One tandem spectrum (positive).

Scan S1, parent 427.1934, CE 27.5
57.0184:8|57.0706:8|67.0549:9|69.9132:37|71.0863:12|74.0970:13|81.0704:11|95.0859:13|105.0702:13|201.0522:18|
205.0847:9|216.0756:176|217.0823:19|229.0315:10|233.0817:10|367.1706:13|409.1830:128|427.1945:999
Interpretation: Neutral losses: H2O to 409.1830. Small ions: 105.0702 C8H9+, 95.0859 C7H11+, 81.0704 C6H9+, 74.0970 C4H12N+, 71.0863 C5H11+, 67.0549 C5H7+.

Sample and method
Study organism: Houttuynia cordata
Mass spectrometer: Q Exactive
Data set: Reference metabolome of Houttuynia cordata, several tissues, redundant spectra removed
